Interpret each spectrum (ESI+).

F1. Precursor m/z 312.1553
> 266.1504|100 [C13H20N3O3+ (CH2O2 lost)]
> 312.1552|75 [C14H22N3O5+ precursor]
> 180.0882|52
> 180.0406|34 [C7H6N3O3+]
> 162.0301|14 [C7H4N3O2+]
> 110.0714|11 [C5H8N3+]
> 245.9168|9
> 248.1390|9 [C13H18N3O2+ (CH2O2 + H2O lost)]
> 183.0847|7
> 239.1393|7 [C12H19N2O3+ (C2H3NO2 lost)]
> 176.8328|7
> 160.1196|6
> 85.0478|6
> 55.0188|5 [C3H3O+]
Annotation: Likely formula C14H21N3O5 ([M+H]+, ion C14H22N3O5+). This scan alone may not settle the call. It comes off at 0.5 min.
Possible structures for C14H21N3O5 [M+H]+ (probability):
- O=C(O)CCCCCCC(=O)NC(Cc1cnc[nH]1)C(=O)O (in silico): 0.13
- something else: 0.87

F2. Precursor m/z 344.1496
> 211.0756|100 [C14H11O2+]
> 344.1501|82 [C19H22NO5+ precursor]
> 285.1132|33 [C17H17O4+ (C2H5NO lost)]
> 182.0531|21
> 181.0506|12 [C9H9O4+]
> 263.1075|11 [C18H15O2+ (CH7NO3 lost)]
> 290.1179|8 [C19H16NO2+ (3 H2O lost)]
> 249.0919|8 [C17H13O2+ (C2H9NO3 lost)]
> 91.8900|7
> 69.0340|6 [C4H5O+]
> 163.0399|5 [C9H7O3+]
> 223.8699|5
> 65.9985|5 [C3NO+]
> 57.0505|5
Annotation: Best ion formula, uncertain: C19H22NO5+. It comes off at 2.0 min.

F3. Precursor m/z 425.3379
> 306.2791|100 [C20H36NO+]
> 312.2889|18
> 78.0683|12
> 81.0703|10 [C6H9+]
> 312.2554|7
> 235.1366|7
> 79.8949|7
> 195.1574|7
> 373.7628|7
> 111.0810|7 [C7H11O+]
> 109.1012|6 [C8H13+]
> 169.2036|6
> 204.1606|6 [C10H22NO3+]
> 99.0807|6 [C6H11O+]
> 65.0250|5
Annotation: Best ion formula, uncertain: C24H45N2O4+. It comes off at 5.0 min.

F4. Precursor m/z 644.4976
> 89.0598|100 [C4H9O2+]
> 133.0861|49 [C6H13O3+]
> 227.2007|40 [C14H27O2+]
> 57.0704|26 [C4H9+]
> 71.0859|24 [C5H11+]
> 85.1014|15 [C6H13+]
> 177.1126|10 [C8H17O4+]
> 87.0442|6 [C4H7O2+]
> 73.0652|6 [C4H9O+]
> 117.0911|6 [C6H13O2+]
Annotation: [M+NH4]+ of C32H66O11; a weak lead is CCCCCCCCCCCCOCCOCCOCCOCCOCCOCCOCCOCCOCCOCCO or something close to it. Likely class: Organooxygen compounds. It comes off at 5.3 min.
Possible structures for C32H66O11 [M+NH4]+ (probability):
- CCCCCCCCCCCCOCCOCCOCCOCCOCCOCCOCCOCCOCCOCCO: 0.52
- something else: 0.48

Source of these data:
Organism or sample type: Homo sapiens
Acquired on: Q Exactive
Material: skin swab
Title: Pharm vs Control Skin study
Accession: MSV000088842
